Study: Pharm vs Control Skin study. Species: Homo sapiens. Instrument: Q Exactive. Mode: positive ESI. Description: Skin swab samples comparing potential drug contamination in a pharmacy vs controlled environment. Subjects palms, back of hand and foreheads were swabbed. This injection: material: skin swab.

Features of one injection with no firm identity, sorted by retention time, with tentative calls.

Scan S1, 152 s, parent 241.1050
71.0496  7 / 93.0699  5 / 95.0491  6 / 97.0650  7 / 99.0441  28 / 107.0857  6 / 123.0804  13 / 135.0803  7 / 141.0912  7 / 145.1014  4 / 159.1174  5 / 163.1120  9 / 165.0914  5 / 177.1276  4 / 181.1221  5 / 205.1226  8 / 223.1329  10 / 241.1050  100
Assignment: Small ions: 141.0912 C8H13O2+, 135.0803 C9H11O+, 123.0804 C8H11O+, 99.0441 C5H7O2+, 97.0650 C6H9O+, 71.0496 C4H7O+. No confident formula. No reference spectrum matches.

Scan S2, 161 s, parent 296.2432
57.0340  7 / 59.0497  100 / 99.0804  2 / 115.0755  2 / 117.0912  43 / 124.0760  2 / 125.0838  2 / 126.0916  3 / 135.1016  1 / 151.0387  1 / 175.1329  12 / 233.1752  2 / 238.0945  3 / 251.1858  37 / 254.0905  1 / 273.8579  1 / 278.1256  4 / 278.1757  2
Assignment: C14H34NO5+; most likely C14H30O5 as [M+NH4]+. No structure assigned. (p = 0.70).
Peaks:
  57.0340 C3H5O+
  59.0497 C3H7O+
  117.0912 C6H13O2+
  251.1858 C12H27O5+
Possible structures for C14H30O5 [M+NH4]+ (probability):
  CCOCC(C)OCC(C)OCC(C)OCC(C)O: 27%
  2-[2-[2-(2-ethoxypropoxy)propoxy]propoxy]propan-1-ol, CCOC(C)COC(C)COC(C)COC(C)CO: 8%
  CCOCCCOCCCOCCCOCCCO (in silico): 3%
  something else: 62%

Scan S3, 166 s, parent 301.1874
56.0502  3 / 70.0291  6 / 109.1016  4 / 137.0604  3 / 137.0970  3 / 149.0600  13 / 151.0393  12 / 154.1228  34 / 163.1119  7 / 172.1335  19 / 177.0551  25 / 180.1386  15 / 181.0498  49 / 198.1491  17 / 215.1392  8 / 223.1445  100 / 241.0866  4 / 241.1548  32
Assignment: Small ions: 172.1335 C9H18NO2+, 163.1119 C11H15O+, 154.1228 C9H16NO+, 70.0291 C3H4NO+. No confident formula. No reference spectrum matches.

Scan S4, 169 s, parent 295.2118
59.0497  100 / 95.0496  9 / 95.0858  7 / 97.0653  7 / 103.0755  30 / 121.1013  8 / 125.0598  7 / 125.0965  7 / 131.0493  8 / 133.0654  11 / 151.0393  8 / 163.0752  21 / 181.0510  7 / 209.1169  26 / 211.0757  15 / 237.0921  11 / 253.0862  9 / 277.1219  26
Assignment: Best ion formula, uncertain: C14H31O6+. (p = 0.82).
Peaks:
  59.0497 C3H7O+
  95.0496 C6H7O+
  95.0858 C7H11+
  97.0653 C6H9O+
  103.0755 C5H11O2+
  121.1013 C9H13+
  125.0598 C7H9O2+
  125.0965 C8H13O+
  133.0654 C9H9O+

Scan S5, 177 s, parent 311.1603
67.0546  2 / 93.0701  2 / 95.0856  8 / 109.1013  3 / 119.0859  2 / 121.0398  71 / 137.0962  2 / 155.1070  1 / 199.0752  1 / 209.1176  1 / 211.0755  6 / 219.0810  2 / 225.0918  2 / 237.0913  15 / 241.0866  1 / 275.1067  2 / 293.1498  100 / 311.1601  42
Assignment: Best ion formula, uncertain: C15H23N2O5+. This spectrum alone may not be enough to confirm it. (p = 0.67).
Peaks:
  95.0856 C7H11+
  121.0398 C6H5N2O+
  211.0755 C14H11O2+
  293.1498 C15H21N2O4+
  311.1601 C15H23N2O5+ precursor

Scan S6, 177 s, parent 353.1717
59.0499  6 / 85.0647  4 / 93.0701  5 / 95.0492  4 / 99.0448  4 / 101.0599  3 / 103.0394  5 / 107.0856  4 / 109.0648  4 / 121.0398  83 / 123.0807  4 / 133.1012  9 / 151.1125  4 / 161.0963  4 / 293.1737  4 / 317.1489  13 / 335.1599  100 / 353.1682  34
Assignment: Candidate ion formulas, none certain: C17H25N2O6+ (score 0.62, explains 73%). Top candidate: [M+H]+ of C17H24N2O6. If C17H25N2O6+: assigned ions: 335.1599 C17H23N2O5+, 161.0963 C11H13O+, 151.1125 C10H15O+, 133.1012 C10H13+, 123.0807 C8H11O+, 121.0398 C6H5N2O+, 109.0648 C7H9O+, 103.0394 C4H7O3+, 99.0448 C5H7O2+, 93.0701 C7H9+, 59.0499 C3H7O+. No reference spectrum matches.

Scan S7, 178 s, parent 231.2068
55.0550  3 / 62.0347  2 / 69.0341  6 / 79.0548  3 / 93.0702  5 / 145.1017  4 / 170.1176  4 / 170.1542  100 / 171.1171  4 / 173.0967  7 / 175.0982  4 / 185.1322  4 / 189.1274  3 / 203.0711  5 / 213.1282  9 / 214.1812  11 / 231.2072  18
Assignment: Best ion formula, uncertain: C12H27N2O2+. (p = 0.80).
Peaks:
  69.0341 C4H5O+
  93.0702 C7H9+
  170.1542 C10H20NO+
  214.1812 C12H24NO2+
  231.2072 C12H27N2O2+ precursor

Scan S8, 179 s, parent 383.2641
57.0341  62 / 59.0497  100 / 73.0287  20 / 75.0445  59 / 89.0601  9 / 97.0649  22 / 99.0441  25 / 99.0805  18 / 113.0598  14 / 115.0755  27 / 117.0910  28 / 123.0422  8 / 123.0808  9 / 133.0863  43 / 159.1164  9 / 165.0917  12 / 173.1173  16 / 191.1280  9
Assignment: C18H39O8+; most likely C18H38O8 as [M+H]+. No structure assigned. (p = 0.83).
Peaks:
  57.0341 C3H5O+
  59.0497 C3H7O+
  73.0287 C3H5O2+
  75.0445 C3H7O2+
  89.0601 C4H9O2+
  97.0649 C6H9O+
  99.0441 C5H7O2+
  99.0805 C6H11O+
  113.0598 C6H9O2+
  115.0755 C6H11O2+
  117.0910 C6H13O2+
  123.0808 C8H11O+
  133.0863 C6H13O3+
  159.1164 C12H15+
  165.0917 C10H13O2+
  173.1173 C9H17O3+
  191.1280 C9H19O4+

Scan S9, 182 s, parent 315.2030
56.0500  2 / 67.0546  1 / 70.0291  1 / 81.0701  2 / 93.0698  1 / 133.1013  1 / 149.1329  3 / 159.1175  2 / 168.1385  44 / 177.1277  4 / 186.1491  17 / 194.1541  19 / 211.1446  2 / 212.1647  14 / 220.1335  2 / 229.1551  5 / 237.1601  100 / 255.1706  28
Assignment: Candidate ion formulas, none certain: C14H27N4O4+ (score 0.64, explains 97%). Top candidate: [M+H]+ of C14H26N4O4. If C14H27N4O4+: fragments: 255.1706 C13H23N2O3+, 237.1601 C13H21N2O2+, 229.1551 C11H21N2O3+, 212.1647 C12H22NO2+, 194.1541 C12H20NO+, 186.1491 C10H20NO2+, 168.1385 C10H18NO+. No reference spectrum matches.

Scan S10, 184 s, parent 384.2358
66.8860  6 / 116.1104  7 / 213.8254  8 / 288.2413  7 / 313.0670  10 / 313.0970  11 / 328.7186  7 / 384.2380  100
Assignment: The ion is C18H35NNaO6+. This ion alone may not settle the call.

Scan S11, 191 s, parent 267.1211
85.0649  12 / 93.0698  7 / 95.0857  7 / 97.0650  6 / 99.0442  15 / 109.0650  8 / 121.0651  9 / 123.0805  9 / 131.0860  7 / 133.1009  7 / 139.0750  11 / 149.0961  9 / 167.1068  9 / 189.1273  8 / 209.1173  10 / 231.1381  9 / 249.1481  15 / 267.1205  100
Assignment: C12H20NaO5+; most likely C12H20O5 as [M+Na]+. No structure assigned. (p = 0.85).
Peaks:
  85.0649 C5H9O+
  93.0698 C7H9+
  95.0857 C7H11+
  97.0650 C6H9O+
  99.0442 C5H7O2+
  109.0650 C7H9O+
  121.0651 C8H9O+
  123.0805 C8H11O+
  131.0860 C10H11+
  133.1009 C10H13+
  139.0750 C8H11O2+
  149.0961 C10H13O+
  167.1068 C10H15O2+
  209.1173 C12H17O3+
  267.1205 C12H20NaO5+ precursor

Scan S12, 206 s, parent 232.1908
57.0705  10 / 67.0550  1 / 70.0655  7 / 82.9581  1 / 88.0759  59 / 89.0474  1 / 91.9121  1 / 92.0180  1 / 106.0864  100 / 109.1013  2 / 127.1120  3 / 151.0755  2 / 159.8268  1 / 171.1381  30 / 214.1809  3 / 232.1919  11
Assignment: [M+H]+ of C12H25NO3, probably N,N-bis(2-hydroxyethyl)octanamide, CCCCCCCC(=O)N(CCO)CCO. (p = 0.78).
Peaks:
  57.0705 C4H9+ (*CCCC)
  70.0655 C4H8N+
  88.0759 C4H10NO+
  106.0864 C4H12NO2+ (*N(CCO)CCO)
  171.1381 C10H19O2+
  232.1919 C12H26NO3+ precursor
Possible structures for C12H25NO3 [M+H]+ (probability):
  N,N-bis(2-hydroxyethyl)octanamide, CCCCCCCC(=O)N(CCO)CCO: 78%
  something else: 22%

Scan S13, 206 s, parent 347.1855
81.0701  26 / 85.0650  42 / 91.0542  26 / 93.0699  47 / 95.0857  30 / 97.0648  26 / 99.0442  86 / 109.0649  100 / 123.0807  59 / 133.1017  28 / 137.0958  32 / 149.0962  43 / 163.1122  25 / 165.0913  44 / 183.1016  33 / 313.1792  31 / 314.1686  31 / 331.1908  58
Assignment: Best ion formula, uncertain: C20H27O5+. This spectrum alone may not be enough to confirm it. (p = 0.64).
Peaks:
  81.0701 C6H9+
  85.0650 C5H9O+
  91.0542 C7H7+
  93.0699 C7H9+
  95.0857 C7H11+
  97.0648 C6H9O+
  99.0442 C5H7O2+
  109.0649 C7H9O+
  123.0807 C8H11O+
  133.1017 C10H13+
  137.0958 C9H13O+
  149.0962 C10H13O+
  163.1122 C11H15O+
  165.0913 C10H13O2+
  183.1016 C10H15O3+

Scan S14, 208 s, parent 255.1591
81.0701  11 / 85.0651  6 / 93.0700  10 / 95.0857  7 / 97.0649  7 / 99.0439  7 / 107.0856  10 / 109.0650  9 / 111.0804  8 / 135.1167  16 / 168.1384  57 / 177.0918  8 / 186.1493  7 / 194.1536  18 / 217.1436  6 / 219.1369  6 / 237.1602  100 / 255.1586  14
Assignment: The ion is C14H23O4+. A better scan would help confirm this. Much of the strong signal is not assigned to this ion.

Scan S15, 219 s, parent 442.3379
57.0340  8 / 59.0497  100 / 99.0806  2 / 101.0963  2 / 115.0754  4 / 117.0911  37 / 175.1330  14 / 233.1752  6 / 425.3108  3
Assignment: [M+NH4]+ of C21H44O8, probably PPG (7), CC(O)COC(C)COC(C)COC(C)COC(C)COC(C)COC(C)CO. (p = 0.86).
Peaks:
  57.0340 C3H5O+
  59.0497 C3H7O+
  115.0754 C6H11O2+
  117.0911 C6H13O2+
  175.1330 C9H19O3+
  233.1752 C12H25O4+
Possible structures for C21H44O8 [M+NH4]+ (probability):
  PPG (7), CC(O)COC(C)COC(C)COC(C)COC(C)COC(C)COC(C)CO: 86%
  CC(O)COCC(C)OCC(C)OCC(C)OCC(C)OCC(C)OCC(C)O: 3%
  something else: 11%
